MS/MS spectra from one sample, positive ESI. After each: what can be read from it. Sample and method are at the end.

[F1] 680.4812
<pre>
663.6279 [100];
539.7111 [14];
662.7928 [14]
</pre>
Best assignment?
Tentative composition C42H67NO4P+. This ion alone may not settle the call. Some main peaks are unassigned, so the spectrum may be mixed. Retention time: 58.6 min.

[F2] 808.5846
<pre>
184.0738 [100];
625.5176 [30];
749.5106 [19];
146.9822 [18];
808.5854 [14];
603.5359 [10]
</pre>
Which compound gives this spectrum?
C46H83NO8P+; most likely C46H82NO8P as [M+H]+. No structure assigned. A better scan would help confirm this. Confidence 0.72. Retention time: 57.2 min.
Assigned peaks: 808.5854 C46H83NO8P+ (precursor) | 749.5106 C43H74O8P+ (loss of C3H9N) | 603.5359 C39H71O4+ | 184.0738 C5H15NO4P+

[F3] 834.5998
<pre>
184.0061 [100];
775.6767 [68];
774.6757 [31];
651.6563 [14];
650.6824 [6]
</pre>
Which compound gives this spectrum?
Tentative composition C48H85NO8P+. A better scan would help confirm this. Retention time: 57.8 min.

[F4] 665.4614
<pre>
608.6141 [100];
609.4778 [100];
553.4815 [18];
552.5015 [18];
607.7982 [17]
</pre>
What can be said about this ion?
Tentative composition C42H64O4P+. What was isolated is the M+2 isotope of that ion. Retention time: 58.6 min.

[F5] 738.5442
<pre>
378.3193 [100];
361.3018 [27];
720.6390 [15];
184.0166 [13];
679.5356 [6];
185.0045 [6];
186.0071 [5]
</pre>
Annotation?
Tentative composition C42H77NO7P+. A better scan would help confirm this. Retention time: 56.8 min.

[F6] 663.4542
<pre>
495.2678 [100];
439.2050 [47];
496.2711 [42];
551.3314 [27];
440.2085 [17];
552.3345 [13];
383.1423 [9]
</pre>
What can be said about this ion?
[M+H]+ of C42H63O4P; best candidate, uncertain: Tris(2,4-di-tert-butylphenyl)phosphate, CC(C)(C)c1ccc(OP(=O)(Oc2ccc(C(C)(C)C)cc2C(C)(C)C)Oc2ccc(C(C)(C)C)cc2C(C)(C)C)c(C(C)(C)C)c1. Class: Organic phosphoric acids and derivatives. Confidence 0.65. Retention time: 58.5 min.
Assigned peaks: 551.3314 C34H48O4P+ | 495.2678 C30H40O4P+ | 439.2050 C26H32O4P+ | 383.1423 C22H24O4P+
Structure candidates for C42H63O4P [M+H]+, most likely first: Tris(2,4-di-tert-butylphenyl)phosphate, CC(C)(C)c1ccc(OP(=O)(Oc2ccc(C(C)(C)C)cc2C(C)(C)C)Oc2ccc(C(C)(C)C)cc2C(C)(C)C)c(C(C)(C)C)c1 (0.65) | not listed (0.35)

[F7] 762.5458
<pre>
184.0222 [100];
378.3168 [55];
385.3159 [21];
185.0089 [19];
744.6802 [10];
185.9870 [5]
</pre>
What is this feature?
Tentative composition C44H77NO7P+. A better scan would help confirm this. Retention time: 56.7 min.

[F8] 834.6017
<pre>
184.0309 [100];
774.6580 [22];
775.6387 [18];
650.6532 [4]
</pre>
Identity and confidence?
C48H85NO8P+; most likely C48H84NO8P as [M+H]+. No structure assigned. Confidence 0.85. Retention time: 56.7 min.

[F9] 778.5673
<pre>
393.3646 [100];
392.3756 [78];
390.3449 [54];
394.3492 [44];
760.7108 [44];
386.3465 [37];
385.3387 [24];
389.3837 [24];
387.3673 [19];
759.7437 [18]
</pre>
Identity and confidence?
Tentative composition C45H79NO7P+. What was isolated is the M+2 isotope of that ion. Retention time: 58.0 min.

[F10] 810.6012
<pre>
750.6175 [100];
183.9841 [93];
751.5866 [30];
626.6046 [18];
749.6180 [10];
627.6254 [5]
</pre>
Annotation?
Tentative composition C46H85NO8P+. Confidence 0.51. Retention time: 57.5 min.
Assigned peaks: 751.5866 C44H82NO6P+•

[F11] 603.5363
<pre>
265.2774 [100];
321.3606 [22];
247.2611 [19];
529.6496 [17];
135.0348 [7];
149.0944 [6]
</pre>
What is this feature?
Tentative composition C39H71O4+. A better scan would help confirm this. Some main peaks are unassigned, so the spectrum may be mixed. Retention time: 56.9 min.

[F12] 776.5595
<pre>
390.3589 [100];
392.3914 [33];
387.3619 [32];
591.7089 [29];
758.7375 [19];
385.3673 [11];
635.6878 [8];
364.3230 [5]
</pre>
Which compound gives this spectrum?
C45H79NO7P+; most likely C45H80NO8P as [M+H-H2O]+. No structure assigned. Class: Glycerophospholipids. Confidence 0.77. Retention time: 57.6 min.
Assigned peaks: 390.3589 C22H48NO4+ | 387.3619 C27H47O+ | 385.3673 C24H49O3+ | 364.3230 C23H42NO2+

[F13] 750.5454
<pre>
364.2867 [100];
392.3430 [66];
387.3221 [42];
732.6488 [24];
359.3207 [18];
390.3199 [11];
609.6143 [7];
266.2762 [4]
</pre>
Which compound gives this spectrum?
Ion formula C43H77NO7P+; adduct and structure open. Class: Glycerophospholipids. A better scan would help confirm this. Confidence 0.98. Retention time: 57.1 min.
Assigned peaks: 364.2867 C22H38NO3+

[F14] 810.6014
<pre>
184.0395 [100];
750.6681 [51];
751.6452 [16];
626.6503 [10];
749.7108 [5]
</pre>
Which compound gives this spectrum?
C46H85NO8P+; most likely C46H84NO8P as [M+H]+. No structure assigned. Class: Glycerophospholipids. Confidence 0.89. Retention time: 58.5 min.
Assigned peaks: 184.0395 C11H6NO2+

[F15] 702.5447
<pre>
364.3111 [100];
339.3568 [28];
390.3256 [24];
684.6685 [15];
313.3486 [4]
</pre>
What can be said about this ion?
Ion formula C39H77NO7P+; adduct and structure open. Class: Glycerophospholipids. A better scan would help confirm this. Confidence 0.97. Retention time: 58.2 min.

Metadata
Species: Homo sapiens
Acquired on: LTQ Orbitrap Velos
Run details: treatment: mock infection (no virus); material: primary lung fibroblasts; time: 24 h; method: lipidomics LC-MS/MS, positive mode, HSS T3, LTQ Orbitrap Velos
Project: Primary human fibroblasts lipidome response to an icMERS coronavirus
